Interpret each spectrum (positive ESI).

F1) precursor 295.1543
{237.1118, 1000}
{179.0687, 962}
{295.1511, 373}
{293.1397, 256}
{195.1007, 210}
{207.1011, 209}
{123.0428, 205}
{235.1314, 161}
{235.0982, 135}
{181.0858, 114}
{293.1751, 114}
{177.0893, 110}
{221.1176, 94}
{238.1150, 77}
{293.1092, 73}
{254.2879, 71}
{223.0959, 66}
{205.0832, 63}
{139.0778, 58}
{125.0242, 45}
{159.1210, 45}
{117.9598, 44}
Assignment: Ion formula probably C14H24NaO5+. A better scan would help confirm this. (p = 0.78). RT 12.8 min.
Candidates for C14H24O5 [M+Na]+, with the chance of each: 1,2-bis[(4S)-2,2-dimethyl-1,3-dioxolan-4-yl]but-3-en-2-ol, C=CC(O)(CC1COC(C)(C)O1)C1COC(C)(C)O1: 0.12; none of these: 0.88
Peak formulas, by exact mass: 125.0242 C6H5O3+; 179.0687 C8H12NaO3+; 181.0858 C10H13O3+; 205.0832 C10H14NaO3+ loss of C4H10O2; 221.1176 C13H17O3+ loss of CH7NaO2; 235.1314 C12H20NaO3+ loss of C2H4O2; 295.1511 C14H24NaO5+ precursor

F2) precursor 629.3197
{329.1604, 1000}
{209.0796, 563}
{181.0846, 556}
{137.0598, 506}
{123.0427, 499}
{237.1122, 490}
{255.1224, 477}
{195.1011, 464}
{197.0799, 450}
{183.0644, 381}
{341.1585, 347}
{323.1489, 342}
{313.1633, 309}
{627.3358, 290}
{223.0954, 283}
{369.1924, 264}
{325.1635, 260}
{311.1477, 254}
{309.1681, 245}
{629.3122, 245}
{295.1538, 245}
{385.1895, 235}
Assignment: Formula candidates: C31H49O13+ (score 0.11, explains 96%). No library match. RT 12.8 min.

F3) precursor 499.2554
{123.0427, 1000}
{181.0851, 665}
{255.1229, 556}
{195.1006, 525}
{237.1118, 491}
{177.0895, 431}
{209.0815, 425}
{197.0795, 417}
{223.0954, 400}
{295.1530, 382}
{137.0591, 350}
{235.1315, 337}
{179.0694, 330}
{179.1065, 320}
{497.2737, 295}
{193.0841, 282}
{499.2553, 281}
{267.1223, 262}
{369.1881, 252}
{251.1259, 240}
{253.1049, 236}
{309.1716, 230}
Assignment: Formula candidates: C25H39O10+ (score 0.11, explains 96%). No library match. RT 12.9 min.

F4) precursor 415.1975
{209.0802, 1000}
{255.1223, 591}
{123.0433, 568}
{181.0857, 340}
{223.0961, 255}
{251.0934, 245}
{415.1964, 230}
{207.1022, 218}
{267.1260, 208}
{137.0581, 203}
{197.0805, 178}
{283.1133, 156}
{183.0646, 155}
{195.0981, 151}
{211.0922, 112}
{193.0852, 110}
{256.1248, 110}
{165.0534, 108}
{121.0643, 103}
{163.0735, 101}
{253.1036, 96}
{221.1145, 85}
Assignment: Ion formula probably C18H32NaO9+. This ion alone may not settle the call. (p = 0.65). RT 12.9 min.
Peak formulas, by exact mass: 121.0643 C8H9O+; 163.0735 C8H12NaO2+; 181.0857 C10H13O3+; 195.0981 C9H16NaO3+; 207.1022 C12H15O3+; 211.0922 C9H16NaO4+; 221.1145 C11H18NaO3+; 253.1036 C11H18NaO5+; 283.1133 C12H20NaO6+; 415.1964 C18H32NaO9+ precursor

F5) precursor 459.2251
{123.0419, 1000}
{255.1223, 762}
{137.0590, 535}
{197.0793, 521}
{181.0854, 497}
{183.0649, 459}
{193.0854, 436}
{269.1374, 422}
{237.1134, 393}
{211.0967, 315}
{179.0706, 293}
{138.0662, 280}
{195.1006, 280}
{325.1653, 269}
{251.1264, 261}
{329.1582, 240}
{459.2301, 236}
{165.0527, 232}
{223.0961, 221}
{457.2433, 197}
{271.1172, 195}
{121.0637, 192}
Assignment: Formula: undetermined. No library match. RT 12.9 min.

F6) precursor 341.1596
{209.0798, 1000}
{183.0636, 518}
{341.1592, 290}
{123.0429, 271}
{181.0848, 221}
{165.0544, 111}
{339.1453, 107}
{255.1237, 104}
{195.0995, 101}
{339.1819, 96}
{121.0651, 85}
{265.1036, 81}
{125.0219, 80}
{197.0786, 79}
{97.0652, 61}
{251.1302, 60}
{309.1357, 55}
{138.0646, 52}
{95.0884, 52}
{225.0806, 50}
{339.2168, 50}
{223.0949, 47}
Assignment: Precursor loses C6H10O4 to 195.0995. Formula candidates: C18H21N4O3+ (score 0.21, explains 85%). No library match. RT 12.9 min.

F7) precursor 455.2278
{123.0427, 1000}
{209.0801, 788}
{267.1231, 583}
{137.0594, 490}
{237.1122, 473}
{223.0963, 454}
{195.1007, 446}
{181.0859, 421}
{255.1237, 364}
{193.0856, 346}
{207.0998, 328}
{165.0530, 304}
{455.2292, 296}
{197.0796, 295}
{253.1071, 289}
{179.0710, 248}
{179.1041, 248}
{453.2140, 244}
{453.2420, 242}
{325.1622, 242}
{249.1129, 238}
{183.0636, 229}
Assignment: Likely formula C21H36O9 ([M+Na]+, ion C21H36NaO9+). (p = 0.83). RT 12.9 min.
Peak formulas, by exact mass: 137.0594 C8H9O2+; 179.0710 C10H11O3+; 179.1041 C9H16NaO2+; 181.0859 C10H13O3+; 249.1129 C14H17O4+; 255.1237 C13H19O5+; 455.2292 C21H36NaO9+ precursor

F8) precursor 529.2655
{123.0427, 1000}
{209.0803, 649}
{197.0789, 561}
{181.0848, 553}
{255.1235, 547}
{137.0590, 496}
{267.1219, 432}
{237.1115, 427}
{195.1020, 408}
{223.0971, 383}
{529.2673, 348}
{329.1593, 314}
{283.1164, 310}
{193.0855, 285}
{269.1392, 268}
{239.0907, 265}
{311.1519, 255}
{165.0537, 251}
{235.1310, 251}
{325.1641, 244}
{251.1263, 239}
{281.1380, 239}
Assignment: Formula candidates: C26H41O11+ (score 0.19, explains 100%). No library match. RT 12.9 min.

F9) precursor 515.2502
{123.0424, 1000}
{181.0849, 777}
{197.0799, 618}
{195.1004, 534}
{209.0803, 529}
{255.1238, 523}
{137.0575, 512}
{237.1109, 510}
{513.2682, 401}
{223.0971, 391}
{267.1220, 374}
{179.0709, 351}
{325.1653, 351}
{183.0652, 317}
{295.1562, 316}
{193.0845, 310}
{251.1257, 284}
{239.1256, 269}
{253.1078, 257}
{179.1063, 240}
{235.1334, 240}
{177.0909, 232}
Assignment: Ion formula probably C21H35N6O9+. This spectrum alone may not be enough to confirm it. (p = 0.52). RT 13.0 min.
Peak formulas, by exact mass: 177.0909 C11H13O2+; 179.0709 C10H11O3+; 179.1063 C11H15O2+; 235.1334 C14H19O3+; 295.1562 C16H23O5+

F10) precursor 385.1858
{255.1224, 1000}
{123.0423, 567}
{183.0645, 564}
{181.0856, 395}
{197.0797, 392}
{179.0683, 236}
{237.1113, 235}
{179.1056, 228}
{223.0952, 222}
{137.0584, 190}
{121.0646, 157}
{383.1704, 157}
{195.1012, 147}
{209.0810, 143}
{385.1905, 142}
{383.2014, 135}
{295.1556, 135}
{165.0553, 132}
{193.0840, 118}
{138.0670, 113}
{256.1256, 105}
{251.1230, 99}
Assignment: Ion formula probably C17H30NaO8+. (p = 0.60). RT 13.0 min.
Peak formulas, by exact mass: 121.0646 C8H9O+; 123.0423 C5H8NaO2+; 165.0553 C9H9O3+; 179.0683 C8H12NaO3+; 209.0810 C11H13O4+; 223.0952 C10H16NaO4+; 237.1113 C11H18NaO4+; 251.1230 C12H20NaO4+; 295.1556 C16H23O5+ loss of CH7NaO3

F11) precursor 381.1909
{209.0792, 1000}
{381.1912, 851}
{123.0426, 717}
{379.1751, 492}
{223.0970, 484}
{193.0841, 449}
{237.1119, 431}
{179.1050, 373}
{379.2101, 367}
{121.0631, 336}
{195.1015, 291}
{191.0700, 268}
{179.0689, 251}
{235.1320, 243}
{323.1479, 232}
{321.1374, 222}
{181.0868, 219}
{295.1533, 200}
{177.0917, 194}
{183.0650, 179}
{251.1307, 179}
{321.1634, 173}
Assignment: Likely formula C18H30O7 ([M+Na]+, ion C18H30NaO7+). A better scan would help confirm this. (p = 0.88). RT 13.0 min.
Peak formulas, by exact mass: 121.0631 C6H10NaO+; 177.0917 C11H13O2+; 181.0868 C10H13O3+; 183.0650 C9H11O4+; 195.1015 C11H15O3+; 223.0970 C12H15O4+; 381.1912 C18H30NaO7+ precursor

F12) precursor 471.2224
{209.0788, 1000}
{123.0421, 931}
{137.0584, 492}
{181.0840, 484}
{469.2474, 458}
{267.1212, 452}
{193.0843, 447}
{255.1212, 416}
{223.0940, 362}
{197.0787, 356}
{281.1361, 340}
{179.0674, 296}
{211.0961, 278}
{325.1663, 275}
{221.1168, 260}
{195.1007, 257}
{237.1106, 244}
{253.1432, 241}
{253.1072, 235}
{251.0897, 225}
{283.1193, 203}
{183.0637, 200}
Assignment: Precursor loses C6H10O4 to 325.1663. Formula: undetermined. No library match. RT 13.1 min.

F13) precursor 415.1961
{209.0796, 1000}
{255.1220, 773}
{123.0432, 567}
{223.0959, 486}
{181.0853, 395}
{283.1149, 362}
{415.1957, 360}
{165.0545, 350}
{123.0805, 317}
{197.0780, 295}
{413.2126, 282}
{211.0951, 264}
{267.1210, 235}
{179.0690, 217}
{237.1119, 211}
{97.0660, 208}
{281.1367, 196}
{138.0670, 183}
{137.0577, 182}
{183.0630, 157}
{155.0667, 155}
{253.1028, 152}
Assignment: Ion formula probably C18H32NaO9+. This ion alone may not settle the call. (p = 0.81). RT 13.1 min.
Peak formulas, by exact mass: 97.0660 C6H9O+; 123.0805 C8H11O+; 137.0577 C6H10NaO2+; 155.0667 C6H12NaO3+; 165.0545 C9H9O3+; 183.0630 C7H12NaO4+; 197.0780 C8H14NaO4+; 237.1119 C11H18NaO4+; 253.1028 C11H18NaO5+; 267.1210 C12H20NaO5+; 283.1149 C12H20NaO6+; 415.1957 C18H32NaO9+ precursor

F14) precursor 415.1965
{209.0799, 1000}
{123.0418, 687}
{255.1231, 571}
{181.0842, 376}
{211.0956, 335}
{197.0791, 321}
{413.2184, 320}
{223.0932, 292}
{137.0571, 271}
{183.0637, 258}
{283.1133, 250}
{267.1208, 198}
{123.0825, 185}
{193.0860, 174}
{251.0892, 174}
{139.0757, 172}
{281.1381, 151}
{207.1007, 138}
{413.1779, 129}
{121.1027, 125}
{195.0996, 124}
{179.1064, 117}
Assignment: Ion formula probably C18H32NaO9+. This ion alone may not settle the call. (p = 0.79). RT 13.1 min.
Peak formulas, by exact mass: 121.1027 C9H13+; 123.0418 C5H8NaO2+; 137.0571 C6H10NaO2+; 139.0757 C8H11O2+; 179.1064 C11H15O2+; 193.0860 C11H13O3+; 195.0996 C9H16NaO3+; 223.0932 C10H16NaO4+; 251.0892 C11H16NaO5+; 267.1208 C12H20NaO5+; 283.1133 C12H20NaO6+

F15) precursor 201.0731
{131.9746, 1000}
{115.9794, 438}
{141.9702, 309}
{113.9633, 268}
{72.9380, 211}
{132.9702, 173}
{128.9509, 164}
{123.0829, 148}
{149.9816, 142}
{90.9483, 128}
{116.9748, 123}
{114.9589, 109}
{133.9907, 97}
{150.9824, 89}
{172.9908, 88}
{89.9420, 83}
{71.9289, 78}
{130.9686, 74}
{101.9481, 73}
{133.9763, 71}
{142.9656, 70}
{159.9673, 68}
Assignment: Reads as inorganic or metal-containing ion. (p = 0.80). RT 13.4 min.

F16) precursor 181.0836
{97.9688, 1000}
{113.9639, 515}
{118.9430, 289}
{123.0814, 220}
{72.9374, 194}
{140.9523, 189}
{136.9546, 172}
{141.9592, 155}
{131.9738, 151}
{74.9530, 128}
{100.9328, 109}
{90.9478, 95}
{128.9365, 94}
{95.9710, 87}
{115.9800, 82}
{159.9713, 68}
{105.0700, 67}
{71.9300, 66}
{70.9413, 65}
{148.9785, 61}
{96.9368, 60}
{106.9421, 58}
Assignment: Reads as inorganic or metal-containing ion. (p = 0.80). RT 13.4 min.

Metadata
Source: Homo sapiens
Mass spectrometer: maXis
Extract: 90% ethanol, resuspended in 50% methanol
Method: C18 RP-UHPLC, positive ESI, Bruker maXis Impact HD
Material: feces (swab extract)
Project: feeding study
Repository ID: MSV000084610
